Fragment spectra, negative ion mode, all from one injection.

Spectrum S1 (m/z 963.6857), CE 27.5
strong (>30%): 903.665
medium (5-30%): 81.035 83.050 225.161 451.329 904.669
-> [M+CH3COO]- of C48H88N8O8; best candidate, uncertain: O=C1CCCCC(=O)NCCCCCCNC(=O)CCCCC(=O)NCCCCCCNC(=O)CCCCC(=O)NCCCCCCNC(=O)CCCCC(=O)NCCCCCCN1.
Annotated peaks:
81.035 C5H5O-
83.050 C5H7O-
225.161 C12H21N2O2-
903.665 C48H87N8O8-
Possible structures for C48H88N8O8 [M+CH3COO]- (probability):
O=C1CCCCC(=O)NCCCCCCNC(=O)CCCCC(=O)NCCCCCCNC(=O)CCCCC(=O)NCCCCCCNC(=O)CCCCC(=O)NCCCCCCN1, p=0.68
something else, p=0.32

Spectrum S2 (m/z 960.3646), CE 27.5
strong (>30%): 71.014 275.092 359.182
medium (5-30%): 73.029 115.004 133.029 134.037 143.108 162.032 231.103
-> Fragments with one fitting formula: 143.108 C8H15O2-, 115.004 C4H3O4-, 73.029 C3H5O2-, 71.014 C3H3O2-. Formula: undetermined. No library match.

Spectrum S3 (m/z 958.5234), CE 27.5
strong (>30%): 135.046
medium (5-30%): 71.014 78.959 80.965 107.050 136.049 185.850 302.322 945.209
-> Fragments with one fitting formula: 107.050 C7H7O-, 71.014 C3H3O2-. Formula: undetermined. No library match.

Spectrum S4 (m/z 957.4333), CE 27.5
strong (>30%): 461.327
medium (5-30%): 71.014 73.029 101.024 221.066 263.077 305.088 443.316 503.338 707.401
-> Tentative composition C46H69O21-.
Annotated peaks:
71.014 C3H3O2-
73.029 C3H5O2-
101.024 C4H5O3-
221.066 C8H13O7-
263.077 C10H15O8-
305.088 C12H17O9-
503.338 C30H47O6-
707.401 C38H59O12-

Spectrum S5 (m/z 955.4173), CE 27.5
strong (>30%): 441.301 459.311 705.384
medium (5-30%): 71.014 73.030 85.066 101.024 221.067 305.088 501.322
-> Tentative composition C46H67O21-.
Annotated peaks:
71.014 C3H3O2-
73.030 C3H5O2-
85.066 C5H9O-
101.024 C4H5O3-
221.067 C8H13O7-
305.088 C12H17O9-
441.301 C28H41O4-
501.322 C30H45O6-

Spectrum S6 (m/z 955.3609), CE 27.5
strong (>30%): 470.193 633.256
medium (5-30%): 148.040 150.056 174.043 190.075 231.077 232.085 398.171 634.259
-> Fragments with one fitting formula: 150.056 C8H8NO2-, 148.040 C8H6NO2-. Formula: undetermined. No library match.

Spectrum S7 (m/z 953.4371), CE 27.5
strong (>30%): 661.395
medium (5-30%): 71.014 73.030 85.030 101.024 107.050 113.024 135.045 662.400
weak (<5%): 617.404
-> Fragments with one fitting formula: 113.024 C5H5O3-, 107.050 C7H7O-, 101.024 C4H5O3-, 85.030 C4H5O2-, 73.030 C3H5O2-, 71.014 C3H3O2-. Formula: undetermined. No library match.

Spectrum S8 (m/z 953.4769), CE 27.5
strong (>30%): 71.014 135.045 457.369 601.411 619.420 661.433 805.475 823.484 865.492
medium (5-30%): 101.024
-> Fragments with one fitting formula: 101.024 C4H5O3-, 71.014 C3H3O2-. Formula: undetermined. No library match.

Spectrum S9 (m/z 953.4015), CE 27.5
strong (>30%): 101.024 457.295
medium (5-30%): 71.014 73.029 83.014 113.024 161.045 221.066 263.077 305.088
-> Fragments with one fitting formula: 113.024 C5H5O3-, 101.024 C4H5O3-, 83.014 C4H3O2-, 73.029 C3H5O2-, 71.014 C3H3O2-. Formula: undetermined. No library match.

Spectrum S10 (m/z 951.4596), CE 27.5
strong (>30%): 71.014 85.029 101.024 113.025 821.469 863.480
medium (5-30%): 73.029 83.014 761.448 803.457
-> Tentative composition C48H71O19-.
Annotated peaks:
71.014 C3H3O2-
73.029 C3H5O2-
83.014 C4H3O2-
85.029 C4H5O2-
101.024 C4H5O3-
113.025 C5H5O3-
761.448 C42H65O12-
821.469 C44H69O14-
863.480 C46H71O15-

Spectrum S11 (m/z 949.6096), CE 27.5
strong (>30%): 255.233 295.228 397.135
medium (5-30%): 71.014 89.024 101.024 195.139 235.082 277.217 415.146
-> Fragments with one fitting formula: 101.024 C4H5O3-, 89.024 C3H5O3-, 71.014 C3H3O2-. Formula: undetermined. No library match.

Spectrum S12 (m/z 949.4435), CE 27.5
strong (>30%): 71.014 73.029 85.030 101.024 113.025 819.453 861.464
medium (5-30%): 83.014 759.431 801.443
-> Fragments with one fitting formula: 113.025 C5H5O3-, 101.024 C4H5O3-, 85.030 C4H5O2-, 83.014 C4H3O2-, 73.029 C3H5O2-, 71.014 C3H3O2-. Commonly read as 113.025 (hexuronic acid or hexose fragment), though other structures fit. Formula: undetermined. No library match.

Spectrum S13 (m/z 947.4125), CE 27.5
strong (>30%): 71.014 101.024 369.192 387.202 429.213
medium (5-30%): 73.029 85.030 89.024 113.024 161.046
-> Tentative composition C44H67O22-.
Annotated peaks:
71.014 C3H3O2-
73.029 C3H5O2-
85.030 C4H5O2-
89.024 C3H5O3-
101.024 C4H5O3-
113.024 C5H5O3-
161.046 C6H9O5-
369.192 C19H29O7-
387.202 C19H31O8-

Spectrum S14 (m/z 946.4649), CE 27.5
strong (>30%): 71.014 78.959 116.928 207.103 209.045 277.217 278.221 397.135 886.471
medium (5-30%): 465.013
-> Fragments with one fitting formula: 71.014 C3H3O2-. Formula: undetermined. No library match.

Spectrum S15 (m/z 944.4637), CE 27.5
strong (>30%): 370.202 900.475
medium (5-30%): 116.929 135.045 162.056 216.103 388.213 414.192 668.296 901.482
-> Neutral losses: CO2 to 900.475. Formula: undetermined. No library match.

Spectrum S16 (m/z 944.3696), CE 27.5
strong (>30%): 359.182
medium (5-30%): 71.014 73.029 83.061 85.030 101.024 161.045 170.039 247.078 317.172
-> Fragments with one fitting formula: 101.024 C4H5O3-, 85.030 C4H5O2-, 83.061 C4H7N2-, 73.029 C3H5O2-, 71.014 C3H3O2-. Formula: undetermined. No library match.

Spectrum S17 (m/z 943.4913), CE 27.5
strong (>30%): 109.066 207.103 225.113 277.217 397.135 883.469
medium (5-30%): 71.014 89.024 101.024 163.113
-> Tentative composition C47H75O19-.
Annotated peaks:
71.014 C3H3O2-
89.024 C3H5O3-
101.024 C4H5O3-
109.066 C7H9O-
163.113 C11H15O-
207.103 C12H15O3-
225.113 C12H17O4-
277.217 C18H29O2-
397.135 C15H25O12-
883.469 C45H71O17-

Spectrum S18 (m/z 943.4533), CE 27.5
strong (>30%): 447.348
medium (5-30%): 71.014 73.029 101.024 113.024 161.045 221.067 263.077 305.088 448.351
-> C46H71O20-; most likely C44H68O18 as [M+CH3COO]-. No structure assigned. Likely class: Steroids and steroid derivatives.
Annotated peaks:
71.014 C3H3O2-
73.029 C3H5O2-
101.024 C4H5O3-
113.024 C5H5O3-
161.045 C6H9O5-
221.067 C8H13O7-
263.077 C10H15O8-
305.088 C12H17O9-
447.348 C28H47O4-

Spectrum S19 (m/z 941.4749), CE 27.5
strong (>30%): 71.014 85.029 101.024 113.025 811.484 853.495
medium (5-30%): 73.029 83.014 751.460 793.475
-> C47H73O19-; most likely C47H74O19 as [M-H]-. No structure assigned.
Annotated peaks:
71.014 C3H3O2-
73.029 C3H5O2-
83.014 C4H3O2-
85.029 C4H5O2-
101.024 C4H5O3-
113.025 C5H5O3-
793.475 C43H69O13-
811.484 C43H71O14-
853.495 C45H73O15-

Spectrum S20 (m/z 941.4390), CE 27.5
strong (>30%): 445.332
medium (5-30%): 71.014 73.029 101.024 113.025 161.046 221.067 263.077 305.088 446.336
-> Fragments with one fitting formula: 113.025 C5H5O3-, 101.024 C4H5O3-, 73.029 C3H5O2-, 71.014 C3H3O2-. Formula: undetermined. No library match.

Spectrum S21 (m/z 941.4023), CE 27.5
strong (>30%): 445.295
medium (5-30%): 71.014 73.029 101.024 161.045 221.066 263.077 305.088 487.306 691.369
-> Tentative composition C45H65O21-.
Annotated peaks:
71.014 C3H3O2-
73.029 C3H5O2-
101.024 C4H5O3-
161.045 C6H9O5-
221.066 C8H13O7-
263.077 C10H15O8-
305.088 C12H17O9-
691.369 C37H55O12-

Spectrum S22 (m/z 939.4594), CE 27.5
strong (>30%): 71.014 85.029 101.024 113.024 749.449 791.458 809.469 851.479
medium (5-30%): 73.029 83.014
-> Tentative composition C47H71O19-.
Annotated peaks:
71.014 C3H3O2-
73.029 C3H5O2-
83.014 C4H3O2-
85.029 C4H5O2-
101.024 C4H5O3-
113.024 C5H5O3-
749.449 C41H65O12-
809.469 C43H69O14-
851.479 C45H71O15-

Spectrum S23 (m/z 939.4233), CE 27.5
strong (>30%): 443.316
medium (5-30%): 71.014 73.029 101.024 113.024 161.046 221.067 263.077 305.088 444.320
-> Tentative composition C46H67O20-.
Annotated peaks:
71.014 C3H3O2-
73.029 C3H5O2-
101.024 C4H5O3-
113.024 C5H5O3-
161.046 C6H9O5-
221.067 C8H13O7-
263.077 C10H15O8-
305.088 C12H17O9-
443.316 C28H43O4-

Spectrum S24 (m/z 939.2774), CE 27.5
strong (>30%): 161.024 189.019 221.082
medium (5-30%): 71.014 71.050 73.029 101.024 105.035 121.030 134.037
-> Tentative composition C42H51O24-.
Annotated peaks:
71.014 C3H3O2-
71.050 C4H7O-
73.029 C3H5O2-
101.024 C4H5O3-
105.035 C7H5O-
121.030 C7H5O2-
134.037 C8H6O2-•
161.024 C9H5O3-
221.082 C12H13O4-

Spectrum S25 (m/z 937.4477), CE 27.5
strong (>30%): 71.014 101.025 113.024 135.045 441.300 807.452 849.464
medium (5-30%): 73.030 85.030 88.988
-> Fragments with one fitting formula: 113.024 C5H5O3-, 101.025 C4H5O3-, 85.030 C4H5O2-, 73.030 C3H5O2-, 71.014 C3H3O2-. Commonly read as 113.024 (hexuronic acid or hexose fragment), though other structures fit. Formula: undetermined. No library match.

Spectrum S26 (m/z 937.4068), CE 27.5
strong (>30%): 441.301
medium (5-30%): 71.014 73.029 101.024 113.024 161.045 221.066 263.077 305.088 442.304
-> Fragments with one fitting formula: 113.024 C5H5O3-, 101.024 C4H5O3-, 73.029 C3H5O2-, 71.014 C3H3O2-. Formula: undetermined. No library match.

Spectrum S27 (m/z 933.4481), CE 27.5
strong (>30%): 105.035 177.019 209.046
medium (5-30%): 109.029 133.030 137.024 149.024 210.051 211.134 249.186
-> Fragments with one fitting formula: 149.024 C8H5O3-, 137.024 C7H5O3-, 109.029 C6H5O2-. Formula: undetermined. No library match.

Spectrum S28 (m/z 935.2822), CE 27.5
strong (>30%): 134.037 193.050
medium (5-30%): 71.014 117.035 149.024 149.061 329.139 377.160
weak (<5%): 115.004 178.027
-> Fragments with one fitting formula: 149.024 C8H5O3-, 71.014 C3H3O2-. Formula: undetermined. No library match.

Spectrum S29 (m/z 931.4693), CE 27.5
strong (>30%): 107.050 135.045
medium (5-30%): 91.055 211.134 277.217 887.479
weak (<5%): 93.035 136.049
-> Fragments with one fitting formula: 107.050 C7H7O-, 91.055 C7H7-. Formula: undetermined. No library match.

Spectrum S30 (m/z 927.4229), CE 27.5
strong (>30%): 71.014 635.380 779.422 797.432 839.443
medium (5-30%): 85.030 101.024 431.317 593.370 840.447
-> Tentative composition C45H67O20-.
Annotated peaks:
71.014 C3H3O2-
85.030 C4H5O2-
101.024 C4H5O3-
431.317 C27H43O4-
593.370 C33H53O9-
635.380 C35H55O10-
779.422 C41H63O14-
839.443 C43H67O16-

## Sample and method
Organism listed for the study: Adiantum capillus-veneris
MS platform: Q Exactive
Dataset: Reference metabolome of Adiantum capillus-veneris, several tissues, redundant spectra removed
